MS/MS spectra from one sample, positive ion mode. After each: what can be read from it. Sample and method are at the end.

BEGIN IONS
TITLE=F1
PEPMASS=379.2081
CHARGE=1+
60.0561 15
70.0654 69 C4H8N+
71.0494 4 C4H7O+
72.0811 9 C4H10N+
84.0809 6 C5H10N+
86.0965 6 C5H12N+
112.0870 17 C5H10N3+
115.0864 7 C5H11N2O+
120.0807 8 C8H10N+
127.0868 4 C6H11N2O+
129.1018 4 C6H13N2O+
140.0818 7 C6H10N3O+
150.0912 10 C9H12NO+
154.0977 9 C7H12N3O+
155.0812 5 C7H11N2O2+
157.1084 11 C6H13N4O+
166.0867 8 C9H12NO2+
169.1081 17 C7H13N4O+
172.1081 5 C7H14N3O2+
196.0966 5 C10H14NO3+
197.1036 6 C8H13N4O2+
215.1140 17 C8H15N4O3+
216.1227 4 C10H18NO4+
232.1403 28 C8H18N5O3+
295.1653 35
343.1862 6 C17H23N6O2+
362.1821 14 C17H24N5O4+
379.2087 100 C17H27N6O4+ precursor
END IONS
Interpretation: [M+H]+ of C17H26N6O4; probably Arg-Gly-Phe, NC(N)=NCCCC(N)C(=O)NCC(=O)NC(Cc1ccccc1)C(=O)O or a near isomer. Likely class: Polypeptides. (p = 0.72). tR 1.0 min.
Candidates for C17H26N6O4 [M+H]+, with the chance of each: Arg-Gly-Phe, NC(N)=NCCCC(N)C(=O)NCC(=O)NC(Cc1ccccc1)C(=O)O 0.72 | none of these 0.28

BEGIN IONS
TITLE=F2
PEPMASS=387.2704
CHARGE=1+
60.0561 3
70.0654 41 C4H8N+
72.0810 31 C4H10N+
84.0808 3 C5H10N+
86.0964 19 C5H12N+
112.0867 5 C5H10N3+
113.0707 3 C5H9N2O+
115.0866 8 C5H11N2O+
116.0703 3
127.0868 3
129.1019 2
142.0974 7 C6H12N3O+
155.0815 3
158.0922 5 C6H12N3O2+
175.1190 22 C6H15N4O2+
185.1034 3 C7H13N4O2+
187.1072 4 C8H15N2O3+
203.1022 10 C8H15N2O4+
215.1395 5 C10H19N2O3+
229.1549 8 C11H21N2O3+
239.1502 24 C11H19N4O2+
253.1655 5 C12H21N4O2+
256.1768 8 C11H22N5O2+
257.1608 8 C11H21N4O3+
271.1764 11 C12H23N4O3+
274.1872 81 C11H24N5O3+
288.2031 21 C12H26N5O3+
387.2714 100 C17H35N6O4+ precursor
END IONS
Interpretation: Ion C17H35N6O4+, likely [M+H]+ of C17H34N6O4; structure open. Likely class: Polypeptides. (p = 0.98). tR 1.2 min.
Candidates for C17H34N6O4 [M+H]+, with the chance of each: Val-Arg-Ile, CCC(C)C(NC(=O)C(CCCN=C(N)N)NC(=O)C(N)C(C)C)C(=O)O 0.10 | Val-Arg-Leu, CC(C)CC(NC(=O)C(CCCN=C(N)N)NC(=O)C(N)C(C)C)C(=O)O 0.09 | none of these 0.81

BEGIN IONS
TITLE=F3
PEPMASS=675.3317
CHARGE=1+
60.0560 20
70.0654 100 C4H8N+
71.0494 5 C4H7O+
84.0445 8 C4H6NO+
86.0967 20 C5H12N+
102.0550 11 C4H8NO2+
112.0869 44 C5H10N3+
115.0866 13 C5H11N2O+
116.0715 6 C5H10NO2+
140.0818 21 C6H10N3O+
148.0605 5 C5H10NO4+
157.1084 18 C6H13N4O+
187.8259 4
199.1081 11 C9H15N2O3+
215.1392 16 C10H19N2O3+
224.1033 4 C10H14N3O3+
226.1194 11 C10H16N3O3+
227.1023 14 C10H15N2O4+
240.9075 4
241.0820 8 C10H13N2O5+
241.1297 82 C10H17N4O3+
252.0970 6 C11H14N3O4+
258.1553 5 C10H20N5O3+
259.0937 8 C11H11N6O2+
269.1243 14 C11H17N4O4+
286.1516 7 C11H20N5O4+
520.6714 5
675.3350 7 C27H47N8O12+ precursor
END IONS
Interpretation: [M+H]+ of C27H46N8O12; a weak lead is CC(C)CC(NC(=O)C(CCC(=O)O)NC(=O)C(N)CCCN=C(N)N)C(=O)NC(CCC(=O)O)C(=O)NC(CCC(=O)O)C(=O)O or something close to it. Likely class: Polypeptides. (p = 0.50). tR 1.0 min.

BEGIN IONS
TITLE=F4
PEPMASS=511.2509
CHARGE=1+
70.0654 69 C4H8N+
86.0602 8 C4H8NO+
127.0865 100 C6H11N2O+
143.0814 2
155.0815 40 C7H11N2O2+
171.0766 4 C7H11N2O3+
187.1076 31 C8H15N2O3+
228.0976 3
244.1290 4
250.1185 4 C12H16N3O3+
268.1289 5 C12H18N3O4+
325.1511 7 C14H21N4O5+
357.1765 10 C15H25N4O6+
511.2529 6 C22H35N6O8+ precursor
END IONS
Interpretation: [M+H]+ of C22H34N6O8; a weak lead is CC(NC(=O)C1CCCN1C(=O)CNC(=O)C1CC(O)CN1C(=O)C1CCCN1C(=O)CN)C(=O)O or something close to it. Likely class: Polypeptides. (p = 0.65). tR 0.9 min.
Candidates for C22H34N6O8 [M+H]+, with the chance of each: CC(NC(=O)C1CCCN1C(=O)CNC(=O)C1CC(O)CN1C(=O)C1CCCN1C(=O)CN)C(=O)O 0.65 | none of these 0.35

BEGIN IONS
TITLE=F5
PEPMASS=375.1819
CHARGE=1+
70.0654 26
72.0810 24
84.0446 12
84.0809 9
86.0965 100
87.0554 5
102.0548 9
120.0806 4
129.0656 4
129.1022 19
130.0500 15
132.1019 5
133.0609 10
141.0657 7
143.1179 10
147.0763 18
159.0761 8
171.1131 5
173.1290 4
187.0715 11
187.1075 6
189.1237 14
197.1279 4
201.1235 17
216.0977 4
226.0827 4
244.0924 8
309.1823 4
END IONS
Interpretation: Fragments with one fitting formula: 171.1131 C8H15N2O2+, 159.0761 C6H11N2O3+, 147.0763 C5H11N2O3+, 143.1179 C7H15N2O+, 141.0657 C6H9N2O2+, 132.1019 C6H14NO2+, 130.0500 C5H8NO3+, 129.1022 C6H13N2O+, 102.0548 C4H8NO2+, 87.0554 C3H7N2O+, 86.0965 C5H12N+, 84.0809 C5H10N+, 84.0446 C4H6NO+, 72.0810 C4H10N+, 70.0654 C4H8N+. No formula scored well. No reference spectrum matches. tR 1.1 min.

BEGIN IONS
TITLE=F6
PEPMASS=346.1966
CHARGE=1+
55.0547 4
70.0654 17 C4H8N+
72.0810 100 C4H10N+
73.0844 5
84.0445 10 C4H6NO+
84.0806 7 C5H10N+
86.0600 3
86.0965 53 C5H12N+
87.1000 3
102.0549 13 C4H8NO2+
110.0714 3
118.0862 64 C5H12NO2+
120.0808 10 C8H10N+
129.1023 4 C6H13N2O+
136.0758 2
138.0914 8 C8H12NO+
143.1180 4
155.1176 6 C8H15N2O+
156.1015 7 C8H14NO2+
169.1340 3
183.1128 67 C9H15N2O2+
197.1278 3
199.1802 18 C11H23N2O+
201.1233 54 C9H17N2O3+
211.1076 13 C10H15N2O3+
215.1405 2
227.1756 7 C12H23N2O2+
229.1185 21 C10H17N2O4+
END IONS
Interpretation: [M+H]+ of C15H27N3O6; a weak lead is Glu-Val-Val, CC(C)C(NC(=O)C(NC(=O)C(N)CCC(=O)O)C(C)C)C(=O)O or something close to it. Likely class: Polypeptides. (p = 0.58). tR 1.2 min.
Candidates for C15H27N3O6 [M+H]+, with the chance of each: Glu-Val-Val, CC(C)C(NC(=O)C(NC(=O)C(N)CCC(=O)O)C(C)C)C(=O)O 0.58 | none of these 0.42

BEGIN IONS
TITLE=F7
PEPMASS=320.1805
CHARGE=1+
60.0448 8 C2H6NO+
70.0655 5 C4H8N+
72.0810 2
74.0603 4 C3H8NO+
84.0810 2
86.0965 47 C5H12N+
87.0554 7 C3H7N2O+
102.0549 2
120.0655 9 C4H10NO3+
128.1069 6 C7H14NO+
146.0270 3
171.0764 6 C7H11N2O3+
173.1284 100 C8H17N2O2+
189.0870 5 C7H13N2O4+
199.0536 3
201.1233 20 C9H17N2O3+
207.0978 4 C7H15N2O5+
215.1396 3
261.1235 6
284.1604 3
302.1708 6 C13H24N3O5+
END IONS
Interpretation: Ion C13H26N3O6+, likely [M+H]+ of C13H25N3O6; structure open. Likely class: Polypeptides. (p = 0.98). tR 1.0 min.
Candidates for C13H25N3O6 [M+H]+, with the chance of each: Ser-Ile-Thr, CCC(C)C(NC(=O)C(N)CO)C(=O)NC(C(=O)O)C(C)O 0.30 | Ser-Leu-Thr, CC(C)CC(NC(=O)C(N)CO)C(=O)NC(C(=O)O)C(C)O 0.07 | none of these 0.63

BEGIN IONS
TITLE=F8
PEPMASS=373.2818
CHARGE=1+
70.0654 13 C4H8N+
72.0810 4
84.0808 53 C5H10N+
86.0600 2
86.0965 31 C5H12N+
101.1074 5 C5H13N2+
129.1022 100 C6H13N2O+
130.0498 5 C5H8NO3+
147.0764 10 C5H11N2O3+
155.0816 2
171.0765 3
197.1648 11 C11H21N2O+
199.1800 3
203.1023 3
224.1761 3
225.1589 2
242.1862 9 C12H24N3O2+
245.1855 4 C12H25N2O3+
260.1973 2
373.2807 18 C18H37N4O4+ precursor
END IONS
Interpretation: [M+H]+ of C18H36N4O4; a weak lead is Lys-Ile-Leu, CCC(C)C(NC(=O)C(N)CCCCN)C(=O)NC(CC(C)C)C(=O)O or something close to it. Likely class: Polypeptides. (p = 0.52). tR 1.2 min.

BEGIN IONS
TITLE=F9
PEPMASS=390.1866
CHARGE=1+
70.0652 2
84.0445 20 C4H6NO+
86.0965 100 C5H12N+
102.0550 21 C4H8NO2+
129.0659 3
129.1022 4
130.0499 13 C5H8NO3+
148.0604 30 C5H10NO4+
152.1068 3
170.1177 3
197.1284 15 C10H17N2O2+
215.1392 62 C10H19N2O3+
225.1234 4
241.0819 10 C10H13N2O5+
243.1340 43 C11H19N2O4+
259.0926 18 C10H15N2O6+
277.1029 3
END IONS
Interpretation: [M+H]+ of C16H27N3O8; a weak lead is Leu-Glu-Glu, CC(C)CC(N)C(=O)NC(CCC(=O)O)C(=O)NC(CCC(=O)O)C(=O)O or something close to it. Likely class: Polypeptides. (p = 0.52). tR 1.0 min.
Candidates for C16H27N3O8 [M+H]+, with the chance of each: Leu-Glu-Glu, CC(C)CC(N)C(=O)NC(CCC(=O)O)C(=O)NC(CCC(=O)O)C(=O)O 0.40 | Ile-Glu-Glu, CCC(C)C(N)C(=O)NC(CCC(=O)O)C(=O)NC(CCC(=O)O)C(=O)O 0.06 | none of these 0.54

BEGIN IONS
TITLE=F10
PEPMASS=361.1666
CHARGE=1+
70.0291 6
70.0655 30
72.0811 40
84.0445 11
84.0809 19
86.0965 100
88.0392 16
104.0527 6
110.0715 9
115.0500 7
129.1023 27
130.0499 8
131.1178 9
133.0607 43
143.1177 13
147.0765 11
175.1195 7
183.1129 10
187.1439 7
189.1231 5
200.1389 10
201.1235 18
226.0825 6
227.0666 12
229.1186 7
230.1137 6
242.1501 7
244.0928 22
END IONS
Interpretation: Fragments with one fitting formula: 147.0765 C5H11N2O3+, 143.1177 C7H15N2O+, 131.1178 C6H15N2O+, 130.0499 C5H8NO3+, 129.1023 C6H13N2O+, 115.0500 C4H7N2O2+, 110.0715 C5H8N3+, 88.0392 C3H6NO2+, 86.0965 C5H12N+, 84.0809 C5H10N+, 84.0445 C4H6NO+, 72.0811 C4H10N+, 70.0655 C4H8N+, 70.0291 C3H4NO+. No formula scored well. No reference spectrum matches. tR 0.9 min.

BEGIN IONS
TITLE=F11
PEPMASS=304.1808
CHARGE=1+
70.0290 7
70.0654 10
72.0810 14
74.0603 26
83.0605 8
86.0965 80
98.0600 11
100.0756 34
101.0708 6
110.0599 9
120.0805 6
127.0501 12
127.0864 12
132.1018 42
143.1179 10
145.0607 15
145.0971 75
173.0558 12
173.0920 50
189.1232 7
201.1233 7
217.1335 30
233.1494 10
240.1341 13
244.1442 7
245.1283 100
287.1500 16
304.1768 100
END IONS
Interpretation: Fragments with one fitting formula: 145.0971 C6H13N2O2+, 143.1179 C7H15N2O+, 127.0864 C6H11N2O+, 127.0501 C5H7N2O2+, 120.0805 C8H10N+, 101.0708 C4H9N2O+, 100.0756 C5H10NO+, 98.0600 C5H8NO+, 86.0965 C5H12N+, 83.0605 C4H7N2+, 74.0603 C3H8NO+, 72.0810 C4H10N+, 70.0654 C4H8N+, 70.0290 C3H4NO+. No formula scored well. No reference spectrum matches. tR 1.2 min.

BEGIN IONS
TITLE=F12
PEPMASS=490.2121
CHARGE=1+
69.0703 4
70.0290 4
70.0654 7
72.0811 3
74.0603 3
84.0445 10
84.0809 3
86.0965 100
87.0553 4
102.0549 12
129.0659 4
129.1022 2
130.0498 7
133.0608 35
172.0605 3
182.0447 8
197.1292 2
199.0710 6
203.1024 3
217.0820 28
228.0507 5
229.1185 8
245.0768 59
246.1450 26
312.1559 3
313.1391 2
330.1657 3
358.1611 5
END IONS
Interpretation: Reads as magnesium adduct ion (MgC18H34N4O10+). (p = 0.54). tR 1.2 min.

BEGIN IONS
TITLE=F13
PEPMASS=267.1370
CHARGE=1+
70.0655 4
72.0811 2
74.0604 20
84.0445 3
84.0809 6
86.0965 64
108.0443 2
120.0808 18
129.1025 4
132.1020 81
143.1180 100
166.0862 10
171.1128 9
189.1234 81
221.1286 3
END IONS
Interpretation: Ranked ion formulas (unconfirmed): C10H23N2O4S+, score 0.88. The first would be C10H22N2O4S as [M+H]+. If C10H23N2O4S+: peaks explained: 189.1234 C8H17N2O3+, 171.1128 C8H15N2O2+, 166.0862 C9H12NO2+, 143.1180 C7H15N2O+, 132.1020 C6H14NO2+, 120.0808 C8H10N+, 86.0965 C5H12N+, 84.0809 C5H10N+, 74.0604 C3H8NO+. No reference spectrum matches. tR 1.0 min.

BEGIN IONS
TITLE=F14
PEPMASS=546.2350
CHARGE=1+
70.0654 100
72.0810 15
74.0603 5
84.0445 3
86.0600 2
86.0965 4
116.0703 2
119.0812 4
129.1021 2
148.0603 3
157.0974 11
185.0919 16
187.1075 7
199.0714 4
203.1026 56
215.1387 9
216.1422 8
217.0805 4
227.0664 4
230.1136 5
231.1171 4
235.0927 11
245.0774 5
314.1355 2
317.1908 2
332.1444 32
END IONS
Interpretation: Fragments with one fitting formula: 157.0974 C7H13N2O2+, 72.0810 C4H10N+, 70.0654 C4H8N+. Ranked ion formulas (unconfirmed): C29H32N5O6+, score 0.12. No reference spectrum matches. tR 1.2 min.

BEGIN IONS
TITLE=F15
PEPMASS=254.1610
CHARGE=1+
70.0653 3
125.0709 2
167.1178 5 C9H15N2O+
194.1287 12 C10H16N3O+
195.1127 90 C10H15N2O2+
237.1346 6 C11H17N4O2+
254.1610 100 C11H20N5O2+ precursor
END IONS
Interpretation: [M+H]+ of C11H19N5O2; a weak lead is Verpacamide A, NC(N)=NCCCC1NC(=O)C2CCCN2C1=O or something close to it. Likely class: Carboxylic acids and derivatives. (p = 0.60). tR 0.9 min.
Candidates for C11H19N5O2 [M+H]+, with the chance of each: Verpacamide A, NC(N)=NCCCC1NC(=O)C2CCCN2C1=O 0.60 | none of these 0.40

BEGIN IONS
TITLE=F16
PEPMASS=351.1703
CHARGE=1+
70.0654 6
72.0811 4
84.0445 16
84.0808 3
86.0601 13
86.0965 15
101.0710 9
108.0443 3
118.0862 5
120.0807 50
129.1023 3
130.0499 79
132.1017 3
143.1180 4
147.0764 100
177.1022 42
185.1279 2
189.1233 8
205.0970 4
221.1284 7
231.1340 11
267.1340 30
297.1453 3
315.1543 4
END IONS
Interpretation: Ranked ion formulas (unconfirmed): C21H23N2O3+, score 0.55. The first would be C21H22N2O3 as [M+H]+. If C21H23N2O3+: assigned ions: 221.1284 C12H17N2O2+, 205.0970 C11H13N2O2+, 177.1022 C10H13N2O+, 147.0764 C5H11N2O3+, 143.1180 C7H15N2O+, 130.0499 C5H8NO3+, 120.0807 C8H10N+, 118.0862 C5H12NO2+, 101.0710 C4H9N2O+, 86.0965 C5H12N+, 86.0601 C4H8NO+, 84.0445 C4H6NO+, 70.0654 C4H8N+. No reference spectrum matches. tR 1.1 min.

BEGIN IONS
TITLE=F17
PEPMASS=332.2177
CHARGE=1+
69.0702 3
70.0654 4
72.0811 31 C4H10N+
84.0809 3
86.0965 100 C5H12N+
102.0550 3
120.0656 3
155.0815 2
173.0921 5 C7H13N2O3+
173.1284 5 C8H17N2O2+
185.1648 56 C10H21N2O+
187.1440 3
199.1805 11 C11H23N2O+
201.0870 3
201.1232 6 C9H17N2O3+
213.1597 19 C11H21N2O2+
215.1391 4
219.1340 5 C9H19N2O4+
227.1752 3
314.2069 3
END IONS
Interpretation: Ion C15H30N3O5+, likely [M+H]+ of C15H29N3O5; structure open. Likely class: Polypeptides. (p = 0.98). tR 1.1 min.
Candidates for C15H29N3O5 [M+H]+, with the chance of each: Ile-Ile-Ser, CCC(C)C(N)C(=O)NC(C(=O)NC(CO)C(=O)O)C(C)CC 0.09 | Ile-Leu-Ser, CCC(C)C(N)C(=O)NC(CC(C)C)C(=O)NC(CO)C(=O)O 0.08 | Leu-Ile-Ser, CCC(C)C(NC(=O)C(N)CC(C)C)C(=O)NC(CO)C(=O)O 0.07 | Leu-Leu-Ser, CC(C)CC(N)C(=O)NC(CC(C)C)C(=O)NC(CO)C(=O)O 0.05 | none of these 0.71

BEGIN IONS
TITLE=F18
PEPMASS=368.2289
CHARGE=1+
70.0653 11 C4H8N+
72.0810 14 C4H10N+
84.0809 6 C5H10N+
86.0601 13 C4H8NO+
86.0965 6 C5H12N+
110.0712 100 C5H8N3+
120.0807 12 C8H10N+
129.1022 4 C6H13N2O+
136.0759 4
138.0662 6 C6H8N3O+
156.0768 9 C6H10N3O2+
164.1181 13 C9H14N3+
166.0610 56 C7H8N3O2+
176.1181 2
189.0873 8 C7H13N2O4+
207.1127 3
209.1394 18 C10H17N4O+
220.1080 41 C11H14N3O2+
223.1550 11 C11H19N4O+
230.0997 2
235.1075 6 C12H15N2O3+
237.1345 82 C11H17N4O2+
251.1503 16 C12H19N4O2+
255.1444 7 C11H19N4O3+
269.1607 50 C12H21N4O3+
316.6616 3
350.2189 4 C17H28N5O3+
368.2293 22 C17H30N5O4+ precursor
END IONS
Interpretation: [M+H]+ of C17H29N5O4; a weak lead is CC(C)CC(NC(=O)C(Cc1cnc[nH]1)NC(=O)C(N)C(C)C)C(=O)O or something close to it. Likely class: Polypeptides. (p = 0.52). tR 1.2 min.
Candidates for C17H29N5O4 [M+H]+, with the chance of each: CCC(C)C(NC(=O)C(Cc1cnc[nH]1)NC(=O)C(N)C(C)C)C(=O)O 0.12 | CC(C)CC(NC(=O)C(Cc1cnc[nH]1)NC(=O)C(N)C(C)C)C(=O)O 0.12 | none of these 0.76

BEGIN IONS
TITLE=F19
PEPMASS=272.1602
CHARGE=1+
60.0561 3
70.0654 89 C4H8N+
72.0810 9 C4H10N+
84.0809 2
86.0965 8 C5H12N+
116.0709 2
127.0866 100 C6H11N2O+
128.0708 3
129.1022 2
155.0815 52 C7H11N2O2+
159.0767 5 C6H11N2O3+
169.1336 3
173.0924 3
175.1190 3
215.1391 24 C10H19N2O3+
226.1541 2
255.1335 3
272.1613 14 C12H22N3O4+ precursor
END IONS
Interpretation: [M+H]+ of C12H21N3O4; a weak lead is Gly-Pro-Val, CC(C)C(NC(=O)C1CCCN1C(=O)CN)C(=O)O or something close to it. Likely class: Polypeptides. (p = 0.68). tR 1.0 min.
Candidates for C12H21N3O4 [M+H]+, with the chance of each: Gly-Pro-Val, CC(C)C(NC(=O)C1CCCN1C(=O)CN)C(=O)O 0.68 | none of these 0.32

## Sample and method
Instrument: Q Exactive
Preparation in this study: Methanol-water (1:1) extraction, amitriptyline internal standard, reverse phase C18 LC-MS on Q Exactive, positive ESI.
Sample: run type: medium control; time: 12 h; method: C18 reverse phase, positive ESI, Q Exactive; medium: diluted BHI; extract: methanol-water (1:1); treatment: reference chemical mix; setting: anaerobic
Title: Bacteroides thetaiotaomicron
Tags: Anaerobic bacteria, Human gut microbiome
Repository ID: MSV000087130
